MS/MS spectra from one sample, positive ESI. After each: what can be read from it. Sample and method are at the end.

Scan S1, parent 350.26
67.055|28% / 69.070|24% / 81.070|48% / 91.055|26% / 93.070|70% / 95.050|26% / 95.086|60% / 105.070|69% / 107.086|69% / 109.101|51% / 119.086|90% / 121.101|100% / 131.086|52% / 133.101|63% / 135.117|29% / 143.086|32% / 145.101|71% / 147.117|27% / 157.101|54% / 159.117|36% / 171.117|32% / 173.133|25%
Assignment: Fragments with one fitting formula: 173.133 C13H17+, 171.117 C13H15+, 159.117 C12H15+, 157.101 C12H13+, 147.117 C11H15+, 145.101 C11H13+, 143.086 C11H11+, 131.086 C10H11+, 119.086 C9H11+, 109.101 C8H13+, 107.086 C8H11+, 105.070 C8H9+, 95.086 C7H11+, 95.050 C6H7O+, 93.070 C7H9+, 91.055 C7H7+, 81.070 C6H9+, 69.070 C5H9+, 67.055 C5H7+. Possible markers: 91.055 (benzyl or tropylium). Elutes at 382 s.

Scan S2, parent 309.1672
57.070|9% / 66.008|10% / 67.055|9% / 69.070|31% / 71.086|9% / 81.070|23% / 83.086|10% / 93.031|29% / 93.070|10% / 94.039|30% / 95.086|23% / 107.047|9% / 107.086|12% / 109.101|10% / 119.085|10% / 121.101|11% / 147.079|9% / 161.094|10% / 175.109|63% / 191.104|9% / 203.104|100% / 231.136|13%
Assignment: Fragments with one fitting formula: 119.085 C9H11+, 109.101 C8H13+, 107.086 C8H11+, 95.086 C7H11+, 93.070 C7H9+, 83.086 C6H11+, 81.070 C6H9+, 71.086 C5H11+, 69.070 C5H9+, 67.055 C5H7+, 57.070 C4H9+. Elutes at 365 s.

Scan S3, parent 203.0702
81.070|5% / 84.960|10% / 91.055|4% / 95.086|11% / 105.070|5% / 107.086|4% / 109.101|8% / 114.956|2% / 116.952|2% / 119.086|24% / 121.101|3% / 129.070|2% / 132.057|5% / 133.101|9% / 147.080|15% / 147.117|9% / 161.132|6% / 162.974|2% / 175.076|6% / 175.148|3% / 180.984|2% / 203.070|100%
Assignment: Fragments with one fitting formula: 129.070 C10H9+, 105.070 C8H9+, 95.086 C7H11+, 91.055 C7H7+, 81.070 C6H9+. Elutes at 366 s.

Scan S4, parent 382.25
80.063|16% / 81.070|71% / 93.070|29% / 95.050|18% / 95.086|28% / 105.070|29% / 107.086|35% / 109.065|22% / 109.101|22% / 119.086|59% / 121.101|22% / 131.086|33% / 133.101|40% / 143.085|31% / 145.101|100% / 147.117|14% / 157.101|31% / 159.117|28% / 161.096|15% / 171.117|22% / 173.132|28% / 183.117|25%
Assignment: Fragments with one fitting formula: 173.132 C13H17+, 171.117 C13H15+, 159.117 C12H15+, 157.101 C12H13+, 147.117 C11H15+, 145.101 C11H13+, 143.085 C11H11+, 131.086 C10H11+, 119.086 C9H11+, 109.101 C8H13+, 109.065 C7H9O+, 107.086 C8H11+, 105.070 C8H9+, 95.086 C7H11+, 95.050 C6H7O+, 93.070 C7H9+, 81.070 C6H9+. Elutes at 383 s.

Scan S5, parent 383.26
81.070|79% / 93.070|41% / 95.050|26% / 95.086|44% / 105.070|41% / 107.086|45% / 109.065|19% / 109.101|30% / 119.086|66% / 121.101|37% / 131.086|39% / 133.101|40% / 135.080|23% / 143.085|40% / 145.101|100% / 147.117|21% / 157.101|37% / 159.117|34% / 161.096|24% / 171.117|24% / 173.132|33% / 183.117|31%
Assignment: Fragments with one fitting formula: 173.132 C13H17+, 171.117 C13H15+, 159.117 C12H15+, 157.101 C12H13+, 147.117 C11H15+, 145.101 C11H13+, 143.085 C11H11+, 135.080 C9H11O+, 131.086 C10H11+, 119.086 C9H11+, 109.101 C8H13+, 109.065 C7H9O+, 107.086 C8H11+, 105.070 C8H9+, 95.086 C7H11+, 95.050 C6H7O+, 93.070 C7H9+, 81.070 C6H9+. Elutes at 383 s.

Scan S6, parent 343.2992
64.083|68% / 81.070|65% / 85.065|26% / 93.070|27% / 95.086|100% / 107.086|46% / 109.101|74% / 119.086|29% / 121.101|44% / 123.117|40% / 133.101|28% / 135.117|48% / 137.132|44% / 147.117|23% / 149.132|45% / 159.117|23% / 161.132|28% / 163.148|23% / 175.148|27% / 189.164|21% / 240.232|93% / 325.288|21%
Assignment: Fragments with one fitting formula: 163.148 C12H19+, 159.117 C12H15+, 149.132 C11H17+, 147.117 C11H15+, 137.132 C10H17+, 123.117 C9H15+, 119.086 C9H11+, 109.101 C8H13+, 107.086 C8H11+, 95.086 C7H11+, 93.070 C7H9+, 85.065 C5H9O+, 81.070 C6H9+. Elutes at 373 s.

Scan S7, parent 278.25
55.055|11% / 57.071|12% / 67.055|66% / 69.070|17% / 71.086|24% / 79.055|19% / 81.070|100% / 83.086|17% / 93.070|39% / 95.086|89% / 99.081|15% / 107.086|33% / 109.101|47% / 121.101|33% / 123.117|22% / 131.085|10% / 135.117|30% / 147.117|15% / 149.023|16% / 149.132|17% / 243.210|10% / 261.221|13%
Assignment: Fragments with one fitting formula: 109.101 C8H13+, 107.086 C8H11+, 99.081 C6H11O+, 95.086 C7H11+, 93.070 C7H9+, 83.086 C6H11+, 81.070 C6H9+, 79.055 C6H7+, 71.086 C5H11+, 69.070 C5H9+, 67.055 C5H7+, 55.055 C4H7+. Elutes at 377 s.

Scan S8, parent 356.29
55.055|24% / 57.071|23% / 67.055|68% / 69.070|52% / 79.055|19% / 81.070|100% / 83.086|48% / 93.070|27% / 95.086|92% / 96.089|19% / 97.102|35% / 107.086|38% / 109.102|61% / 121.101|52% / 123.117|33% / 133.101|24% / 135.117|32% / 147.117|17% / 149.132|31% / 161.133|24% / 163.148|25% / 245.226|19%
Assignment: Fragments with one fitting formula: 163.148 C12H19+, 149.132 C11H17+, 147.117 C11H15+, 123.117 C9H15+, 109.102 C8H13+, 107.086 C8H11+, 97.102 C7H13+, 95.086 C7H11+, 93.070 C7H9+, 83.086 C6H11+, 81.070 C6H9+, 79.055 C6H7+, 69.070 C5H9+, 67.055 C5H7+, 55.055 C4H7+. Elutes at 371 s.

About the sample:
Sample origin: Euphorbiaceae
MS platform: Q-Exactive Plus
Preparation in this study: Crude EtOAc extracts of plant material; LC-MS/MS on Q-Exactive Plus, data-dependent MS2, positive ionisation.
Material: plant crude extract
Method: Q-Exactive Plus, ddMS2, positive mode
Setting: New Caledonia
Extract: ethyl acetate
Project: New Caledonian Euphorbiaceae part2
Accession: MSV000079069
